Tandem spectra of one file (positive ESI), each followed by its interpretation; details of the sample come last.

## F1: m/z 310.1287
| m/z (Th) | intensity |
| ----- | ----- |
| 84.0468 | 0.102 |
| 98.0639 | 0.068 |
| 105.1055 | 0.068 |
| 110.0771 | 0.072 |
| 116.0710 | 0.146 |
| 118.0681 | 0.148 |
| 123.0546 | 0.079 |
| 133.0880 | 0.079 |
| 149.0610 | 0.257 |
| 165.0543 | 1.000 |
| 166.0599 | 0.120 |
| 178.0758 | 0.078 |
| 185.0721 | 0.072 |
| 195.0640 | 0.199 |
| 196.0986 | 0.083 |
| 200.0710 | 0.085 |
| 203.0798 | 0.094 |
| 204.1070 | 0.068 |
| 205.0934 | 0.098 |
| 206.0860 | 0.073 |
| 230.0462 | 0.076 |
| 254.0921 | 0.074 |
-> Tentative composition C15H20NO6+. Retention time: 0.6 min.
Peak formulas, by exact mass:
116.0710 C5H10NO2+ (C10H10O4 lost)
165.0543 C9H9O3+ (C6H11NO3 lost)
200.0710 C12H10NO2+ (C3H10O4 lost)

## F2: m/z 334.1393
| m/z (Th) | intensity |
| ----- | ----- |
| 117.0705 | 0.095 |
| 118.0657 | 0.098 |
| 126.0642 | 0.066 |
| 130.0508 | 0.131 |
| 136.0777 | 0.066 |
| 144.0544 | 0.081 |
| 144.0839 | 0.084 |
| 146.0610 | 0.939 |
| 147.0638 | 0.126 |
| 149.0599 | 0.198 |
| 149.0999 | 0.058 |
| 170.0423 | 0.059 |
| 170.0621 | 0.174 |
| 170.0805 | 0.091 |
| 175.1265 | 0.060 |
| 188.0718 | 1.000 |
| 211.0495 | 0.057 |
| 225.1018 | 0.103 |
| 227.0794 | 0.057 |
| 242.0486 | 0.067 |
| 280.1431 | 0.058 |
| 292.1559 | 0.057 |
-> Ion formula C16H20N3O5+; adduct and structure open. Class: Carboxylic acids and derivatives. Retention time: 2.2 min.
Peak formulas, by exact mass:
117.0705 C9H9+
118.0657 C8H8N+
130.0508 C5H8NO3+
146.0610 C9H8NO+ (C7H12N2O4 lost)
149.0599 C9H9O2+ (C7H11N3O3 lost)
170.0805 C8H12NO3+ (C8H8N2O2 lost)
225.1018 C14H13N2O+ (C2H7NO4 lost)

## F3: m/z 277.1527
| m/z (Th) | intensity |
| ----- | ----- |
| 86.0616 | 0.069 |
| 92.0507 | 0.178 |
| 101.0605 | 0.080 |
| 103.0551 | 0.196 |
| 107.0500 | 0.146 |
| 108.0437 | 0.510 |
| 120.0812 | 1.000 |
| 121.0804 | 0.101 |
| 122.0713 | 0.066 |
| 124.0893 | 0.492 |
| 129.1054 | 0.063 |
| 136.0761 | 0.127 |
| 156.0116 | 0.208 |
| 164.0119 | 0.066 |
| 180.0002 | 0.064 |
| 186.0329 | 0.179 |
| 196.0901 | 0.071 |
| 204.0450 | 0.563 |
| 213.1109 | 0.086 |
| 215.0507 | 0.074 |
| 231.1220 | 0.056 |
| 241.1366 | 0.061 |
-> Tentative composition C13H22N2NaO3+. This ion alone may not settle the call. Retention time: 2.6 min.
Peak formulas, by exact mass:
101.0605 C5H9O2+ (C8H13N2NaO lost)
103.0551 C8H7+ (C5H15N2NaO3 lost)
107.0500 C7H7O+ (C6H15N2NaO2 lost)
108.0437 C6H6NO+ (C7H16NNaO2 lost)
120.0812 C8H10N+ (C5H12NNaO3 lost)
136.0761 C8H10NO+ (C5H12NNaO2 lost)

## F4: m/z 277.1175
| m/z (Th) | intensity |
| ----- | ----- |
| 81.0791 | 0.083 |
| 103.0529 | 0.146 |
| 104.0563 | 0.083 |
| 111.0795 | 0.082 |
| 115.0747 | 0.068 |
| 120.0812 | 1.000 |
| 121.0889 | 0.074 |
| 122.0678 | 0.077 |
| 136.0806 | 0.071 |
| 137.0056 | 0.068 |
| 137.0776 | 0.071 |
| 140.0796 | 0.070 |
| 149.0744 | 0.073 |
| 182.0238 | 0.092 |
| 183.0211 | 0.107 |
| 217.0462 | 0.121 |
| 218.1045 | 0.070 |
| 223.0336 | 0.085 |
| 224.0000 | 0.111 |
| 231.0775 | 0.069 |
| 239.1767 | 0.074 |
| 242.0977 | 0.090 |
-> Ion C14H17N2O4+, likely [M+H]+ of C14H16N2O4; structure open. Class: Carboxylic acids and derivatives. This scan alone may not settle the call. Retention time: 2.8 min.
Peak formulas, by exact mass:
111.0795 C7H11O+ (C7H6N2O3 lost)
115.0747 C6H11O2+ (C8H6N2O2 lost)
120.0812 C8H10N+ (C6H7NO4 lost)

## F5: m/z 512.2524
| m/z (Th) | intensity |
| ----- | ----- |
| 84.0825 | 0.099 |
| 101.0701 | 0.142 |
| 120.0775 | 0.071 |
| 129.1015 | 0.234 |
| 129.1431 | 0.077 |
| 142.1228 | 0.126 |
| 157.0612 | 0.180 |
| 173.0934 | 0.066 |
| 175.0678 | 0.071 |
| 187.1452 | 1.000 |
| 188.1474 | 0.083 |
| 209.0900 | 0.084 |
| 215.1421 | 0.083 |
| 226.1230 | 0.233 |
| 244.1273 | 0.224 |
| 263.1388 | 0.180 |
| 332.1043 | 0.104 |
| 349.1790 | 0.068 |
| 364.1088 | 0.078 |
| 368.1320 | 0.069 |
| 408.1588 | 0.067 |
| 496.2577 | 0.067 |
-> Low-mass fragments fit 157.0612 C6H9N2O3+, 142.1228 C8H16NO+. Retention time: 2.9 min.

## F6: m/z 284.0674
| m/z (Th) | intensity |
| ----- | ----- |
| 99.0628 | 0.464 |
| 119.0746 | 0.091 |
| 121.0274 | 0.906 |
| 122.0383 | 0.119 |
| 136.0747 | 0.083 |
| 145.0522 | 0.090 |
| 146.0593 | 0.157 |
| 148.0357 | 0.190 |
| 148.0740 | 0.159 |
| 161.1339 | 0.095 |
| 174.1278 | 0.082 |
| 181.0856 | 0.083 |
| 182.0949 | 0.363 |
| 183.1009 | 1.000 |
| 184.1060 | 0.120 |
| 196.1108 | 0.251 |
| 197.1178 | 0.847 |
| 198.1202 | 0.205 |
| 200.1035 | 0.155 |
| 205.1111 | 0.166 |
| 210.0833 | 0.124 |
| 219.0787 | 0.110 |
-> Unassigned. Retention time: 3.4 min.

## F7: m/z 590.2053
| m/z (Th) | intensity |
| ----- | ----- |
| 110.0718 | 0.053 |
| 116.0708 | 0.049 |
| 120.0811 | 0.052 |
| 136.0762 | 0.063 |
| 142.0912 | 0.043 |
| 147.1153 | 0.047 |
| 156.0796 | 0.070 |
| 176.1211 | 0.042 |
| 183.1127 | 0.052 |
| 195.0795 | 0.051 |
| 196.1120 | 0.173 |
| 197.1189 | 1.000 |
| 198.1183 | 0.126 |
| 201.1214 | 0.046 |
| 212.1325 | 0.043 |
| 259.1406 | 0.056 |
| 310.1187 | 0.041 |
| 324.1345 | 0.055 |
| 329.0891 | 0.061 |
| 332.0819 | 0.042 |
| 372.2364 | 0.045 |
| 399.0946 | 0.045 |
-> Low-mass fragments fit 136.0762 C8H10NO+, 120.0811 C8H10N+. Retention time: 3.6 min.

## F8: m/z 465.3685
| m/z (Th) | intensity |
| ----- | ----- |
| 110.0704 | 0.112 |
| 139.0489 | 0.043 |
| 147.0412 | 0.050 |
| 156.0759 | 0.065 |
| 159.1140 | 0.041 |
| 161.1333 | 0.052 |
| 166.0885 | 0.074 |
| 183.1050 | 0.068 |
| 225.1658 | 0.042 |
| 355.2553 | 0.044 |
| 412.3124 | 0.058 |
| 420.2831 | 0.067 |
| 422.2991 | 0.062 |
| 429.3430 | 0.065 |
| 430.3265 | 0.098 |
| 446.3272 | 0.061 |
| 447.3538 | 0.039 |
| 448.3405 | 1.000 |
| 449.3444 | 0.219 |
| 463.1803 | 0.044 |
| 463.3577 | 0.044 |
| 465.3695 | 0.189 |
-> Tentative composition C27H49N2O4+. Retention time: 4.0 min.
Peak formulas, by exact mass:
161.1333 C12H17+
448.3405 C27H46NO4+ (NH3 lost)
465.3695 C27H49N2O4+ precursor

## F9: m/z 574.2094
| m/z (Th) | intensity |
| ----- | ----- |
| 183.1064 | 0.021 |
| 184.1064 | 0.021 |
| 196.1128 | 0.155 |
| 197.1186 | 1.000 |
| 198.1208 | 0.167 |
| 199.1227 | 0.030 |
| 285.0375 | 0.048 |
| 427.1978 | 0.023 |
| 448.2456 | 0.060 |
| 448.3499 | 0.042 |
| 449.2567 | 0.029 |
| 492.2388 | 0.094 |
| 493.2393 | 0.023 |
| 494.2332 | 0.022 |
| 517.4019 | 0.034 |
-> Tentative composition C23H37NNaO14+. This ion alone may not settle the call. Retention time: 4.1 min.

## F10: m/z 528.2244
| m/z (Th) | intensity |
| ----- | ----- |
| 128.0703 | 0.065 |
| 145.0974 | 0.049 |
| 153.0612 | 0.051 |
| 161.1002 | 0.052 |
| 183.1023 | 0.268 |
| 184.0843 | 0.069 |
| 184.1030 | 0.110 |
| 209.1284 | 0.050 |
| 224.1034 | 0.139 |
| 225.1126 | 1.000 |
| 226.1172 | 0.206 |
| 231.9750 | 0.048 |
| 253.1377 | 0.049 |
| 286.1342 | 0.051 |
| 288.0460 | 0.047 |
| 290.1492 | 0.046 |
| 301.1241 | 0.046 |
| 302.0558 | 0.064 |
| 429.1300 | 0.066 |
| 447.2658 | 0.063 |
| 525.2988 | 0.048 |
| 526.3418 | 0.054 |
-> Tentative composition C29H30N5O5+. Retention time: 4.4 min.
Peak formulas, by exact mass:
128.0703 C6H10NO2+
145.0974 C6H13N2O2+
183.1023 C10H15O3+
209.1284 C11H17N2O2+
224.1034 C10H14N3O3+
286.1342 C19H16N3+
290.1492 C15H20N3O3+

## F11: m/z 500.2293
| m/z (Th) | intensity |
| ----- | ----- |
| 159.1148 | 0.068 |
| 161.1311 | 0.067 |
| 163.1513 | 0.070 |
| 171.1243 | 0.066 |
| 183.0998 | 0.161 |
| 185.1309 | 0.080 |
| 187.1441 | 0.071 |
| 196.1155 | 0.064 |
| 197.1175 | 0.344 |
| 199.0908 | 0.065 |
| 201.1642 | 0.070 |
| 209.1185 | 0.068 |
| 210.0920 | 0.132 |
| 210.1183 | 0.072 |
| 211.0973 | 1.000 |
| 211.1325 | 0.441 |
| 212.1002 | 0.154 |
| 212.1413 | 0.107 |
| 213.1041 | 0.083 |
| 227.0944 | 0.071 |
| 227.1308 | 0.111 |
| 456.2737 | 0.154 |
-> Low-mass fragments fit 171.1243 C7H15N4O+. Retention time: 5.4 min.

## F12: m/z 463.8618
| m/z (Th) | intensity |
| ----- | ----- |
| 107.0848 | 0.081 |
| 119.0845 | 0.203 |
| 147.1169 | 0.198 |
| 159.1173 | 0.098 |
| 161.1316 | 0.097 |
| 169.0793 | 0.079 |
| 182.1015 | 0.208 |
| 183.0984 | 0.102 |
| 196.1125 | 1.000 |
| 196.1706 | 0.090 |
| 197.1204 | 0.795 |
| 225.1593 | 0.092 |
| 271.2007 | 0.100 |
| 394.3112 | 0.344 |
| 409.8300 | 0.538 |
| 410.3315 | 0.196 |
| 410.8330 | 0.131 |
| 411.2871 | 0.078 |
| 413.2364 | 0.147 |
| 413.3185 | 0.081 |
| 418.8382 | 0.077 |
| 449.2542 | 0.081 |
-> Neutral losses: 3 H2O to 409.8300. Low-mass fragments fit 159.1173 C12H15+, 147.1169 C11H15+. Retention time: 5.5 min.

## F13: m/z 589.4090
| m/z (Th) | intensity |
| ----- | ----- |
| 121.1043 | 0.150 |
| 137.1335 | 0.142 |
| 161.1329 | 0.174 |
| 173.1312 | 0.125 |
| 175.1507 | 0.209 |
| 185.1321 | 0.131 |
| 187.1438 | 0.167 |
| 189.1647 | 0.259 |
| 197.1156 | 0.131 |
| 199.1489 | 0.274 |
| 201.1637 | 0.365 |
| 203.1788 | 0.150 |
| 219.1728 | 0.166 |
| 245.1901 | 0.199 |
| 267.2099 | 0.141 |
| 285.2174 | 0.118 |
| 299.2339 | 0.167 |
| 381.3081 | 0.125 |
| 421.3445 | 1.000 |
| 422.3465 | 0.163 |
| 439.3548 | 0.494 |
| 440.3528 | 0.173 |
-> Ion C35H57O7+, likely [M+H]+ of C35H56O7; structure open. Retention time: 5.6 min.

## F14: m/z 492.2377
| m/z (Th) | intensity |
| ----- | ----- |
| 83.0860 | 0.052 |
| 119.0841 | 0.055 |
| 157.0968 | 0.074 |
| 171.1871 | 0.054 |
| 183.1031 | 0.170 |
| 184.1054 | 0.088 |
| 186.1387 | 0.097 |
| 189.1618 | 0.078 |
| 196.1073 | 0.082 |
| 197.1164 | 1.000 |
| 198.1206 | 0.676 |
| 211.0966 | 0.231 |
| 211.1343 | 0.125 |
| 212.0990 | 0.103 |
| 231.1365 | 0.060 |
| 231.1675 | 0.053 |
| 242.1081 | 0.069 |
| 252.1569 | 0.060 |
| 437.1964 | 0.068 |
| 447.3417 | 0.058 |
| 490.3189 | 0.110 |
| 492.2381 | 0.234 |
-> Low-mass fragments fit 157.0968 C7H13N2O2+, 83.0860 C6H11+. Retention time: 5.7 min.

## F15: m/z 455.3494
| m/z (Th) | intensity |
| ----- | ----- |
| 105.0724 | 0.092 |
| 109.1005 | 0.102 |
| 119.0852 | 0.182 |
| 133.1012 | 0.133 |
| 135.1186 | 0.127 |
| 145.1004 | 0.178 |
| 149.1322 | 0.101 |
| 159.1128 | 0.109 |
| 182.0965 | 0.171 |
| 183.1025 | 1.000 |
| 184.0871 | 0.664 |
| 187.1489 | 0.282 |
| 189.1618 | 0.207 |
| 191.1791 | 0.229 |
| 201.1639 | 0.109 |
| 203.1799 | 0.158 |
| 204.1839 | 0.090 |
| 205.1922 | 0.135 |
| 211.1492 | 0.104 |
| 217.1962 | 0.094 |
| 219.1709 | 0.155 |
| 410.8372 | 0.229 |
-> Tentative composition C28H48NaO3+. Retention time: 5.9 min.
Peak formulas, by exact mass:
109.1005 C8H13+
119.0852 C9H11+
133.1012 C10H13+
145.1004 C11H13+
149.1322 C11H17+
183.1025 C10H15O3+
187.1489 C14H19+
191.1791 C14H23+
201.1639 C15H21+
203.1799 C15H23+
219.1709 C13H24NaO+

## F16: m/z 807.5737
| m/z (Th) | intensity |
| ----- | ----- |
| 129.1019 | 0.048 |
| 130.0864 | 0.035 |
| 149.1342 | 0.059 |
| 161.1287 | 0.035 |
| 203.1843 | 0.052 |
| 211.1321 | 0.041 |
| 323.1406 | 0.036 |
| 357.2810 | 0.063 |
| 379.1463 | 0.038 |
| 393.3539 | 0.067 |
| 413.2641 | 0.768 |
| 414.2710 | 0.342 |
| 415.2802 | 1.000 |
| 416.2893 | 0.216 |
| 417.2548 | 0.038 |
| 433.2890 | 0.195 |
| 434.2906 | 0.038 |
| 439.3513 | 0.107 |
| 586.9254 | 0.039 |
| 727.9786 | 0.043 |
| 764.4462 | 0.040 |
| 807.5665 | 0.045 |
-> Ion formula C48H80NaO8+; adduct and structure open. Retention time: 6.0 min.

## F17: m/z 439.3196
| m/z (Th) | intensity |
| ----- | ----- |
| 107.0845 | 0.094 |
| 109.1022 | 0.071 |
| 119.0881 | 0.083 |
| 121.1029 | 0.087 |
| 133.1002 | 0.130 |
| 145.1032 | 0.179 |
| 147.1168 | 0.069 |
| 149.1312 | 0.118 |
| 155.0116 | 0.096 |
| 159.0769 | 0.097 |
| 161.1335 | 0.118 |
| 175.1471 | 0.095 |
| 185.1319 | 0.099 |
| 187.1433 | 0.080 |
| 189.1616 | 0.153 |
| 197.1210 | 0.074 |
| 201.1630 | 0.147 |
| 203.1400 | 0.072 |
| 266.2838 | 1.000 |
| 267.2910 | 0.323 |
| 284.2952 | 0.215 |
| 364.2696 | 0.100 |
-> Tentative composition C29H43O3+. This scan alone may not settle the call. Retention time: 6.6 min.

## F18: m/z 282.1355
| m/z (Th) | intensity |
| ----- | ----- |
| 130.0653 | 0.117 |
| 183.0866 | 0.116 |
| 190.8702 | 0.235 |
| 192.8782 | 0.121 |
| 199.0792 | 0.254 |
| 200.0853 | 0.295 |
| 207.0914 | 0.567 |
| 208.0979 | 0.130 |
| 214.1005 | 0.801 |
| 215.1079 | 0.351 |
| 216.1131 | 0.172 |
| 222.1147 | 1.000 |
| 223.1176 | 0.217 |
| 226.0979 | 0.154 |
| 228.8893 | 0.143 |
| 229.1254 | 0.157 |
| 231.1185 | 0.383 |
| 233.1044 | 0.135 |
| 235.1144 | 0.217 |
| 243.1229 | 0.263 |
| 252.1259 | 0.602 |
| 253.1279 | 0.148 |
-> Neutral losses: CH2O to 252.1259, C2H4O2 to 222.1147. Low-mass fragments fit 130.0653 C9H8N+. Retention time: 7.7 min.

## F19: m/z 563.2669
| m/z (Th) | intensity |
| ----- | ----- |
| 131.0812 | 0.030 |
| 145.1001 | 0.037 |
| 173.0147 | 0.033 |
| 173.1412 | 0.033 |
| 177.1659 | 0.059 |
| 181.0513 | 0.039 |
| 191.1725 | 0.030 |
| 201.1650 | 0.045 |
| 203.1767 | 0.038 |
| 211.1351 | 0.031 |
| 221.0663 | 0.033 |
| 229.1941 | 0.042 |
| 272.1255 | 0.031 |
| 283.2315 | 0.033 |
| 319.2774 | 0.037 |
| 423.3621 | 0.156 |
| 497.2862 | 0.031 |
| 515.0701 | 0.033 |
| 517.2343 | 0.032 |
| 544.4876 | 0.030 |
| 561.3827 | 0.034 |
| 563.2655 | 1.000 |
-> Low-mass fragments fit 131.0812 C5H11N2O2+. Retention time: 7.8 min.

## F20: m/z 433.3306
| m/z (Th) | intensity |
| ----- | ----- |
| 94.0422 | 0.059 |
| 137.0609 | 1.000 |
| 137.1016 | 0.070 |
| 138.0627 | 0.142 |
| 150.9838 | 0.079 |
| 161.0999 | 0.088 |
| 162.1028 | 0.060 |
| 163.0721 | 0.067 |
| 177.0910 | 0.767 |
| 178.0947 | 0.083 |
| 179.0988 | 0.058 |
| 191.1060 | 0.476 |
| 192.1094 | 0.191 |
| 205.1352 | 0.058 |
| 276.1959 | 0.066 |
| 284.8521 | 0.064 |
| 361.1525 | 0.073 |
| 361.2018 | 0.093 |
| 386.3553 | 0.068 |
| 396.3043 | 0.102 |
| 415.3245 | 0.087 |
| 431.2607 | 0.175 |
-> Ion C27H45O4+, likely [M+H]+ of C27H44O4; structure open. Retention time: 8.0 min.

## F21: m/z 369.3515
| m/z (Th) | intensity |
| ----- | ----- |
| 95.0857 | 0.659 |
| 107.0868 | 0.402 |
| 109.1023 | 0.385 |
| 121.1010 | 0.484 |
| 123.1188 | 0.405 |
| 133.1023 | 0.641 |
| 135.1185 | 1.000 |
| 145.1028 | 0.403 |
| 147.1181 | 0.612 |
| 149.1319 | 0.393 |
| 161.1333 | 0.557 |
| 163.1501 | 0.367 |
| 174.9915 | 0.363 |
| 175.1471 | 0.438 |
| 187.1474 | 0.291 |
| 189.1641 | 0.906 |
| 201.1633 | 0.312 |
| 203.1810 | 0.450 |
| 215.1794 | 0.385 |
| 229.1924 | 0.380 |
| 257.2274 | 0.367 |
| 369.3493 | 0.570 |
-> Ion formula C27H45+; adduct and structure open. This scan alone may not settle the call. Retention time: 8.2 min.

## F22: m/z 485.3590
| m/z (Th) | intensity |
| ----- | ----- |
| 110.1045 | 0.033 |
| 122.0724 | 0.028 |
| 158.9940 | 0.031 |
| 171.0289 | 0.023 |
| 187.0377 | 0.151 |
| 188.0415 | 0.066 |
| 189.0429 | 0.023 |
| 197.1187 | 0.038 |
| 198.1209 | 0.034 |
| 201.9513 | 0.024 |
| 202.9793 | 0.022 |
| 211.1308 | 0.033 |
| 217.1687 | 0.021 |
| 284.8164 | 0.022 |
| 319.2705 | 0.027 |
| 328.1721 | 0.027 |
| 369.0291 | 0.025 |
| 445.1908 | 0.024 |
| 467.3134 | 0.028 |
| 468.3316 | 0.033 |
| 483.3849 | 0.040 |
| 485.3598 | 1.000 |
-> Ion formula C29H50NaO4+; adduct and structure open. This ion alone may not settle the call. Retention time: 8.2 min.

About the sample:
Organism or sample type: Mus musculus
Mass spectrometer: impact
Study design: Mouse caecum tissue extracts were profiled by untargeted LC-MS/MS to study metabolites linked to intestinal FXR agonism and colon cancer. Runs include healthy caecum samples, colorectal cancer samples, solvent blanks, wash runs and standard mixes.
Health: healthy
Material: caecum tissue
Extract: methanol-water (1:1)
Method: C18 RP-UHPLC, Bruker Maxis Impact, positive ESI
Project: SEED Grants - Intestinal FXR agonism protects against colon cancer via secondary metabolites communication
Keywords: SEED Grants, Mouse, GNPS, Metabolomics
MassIVE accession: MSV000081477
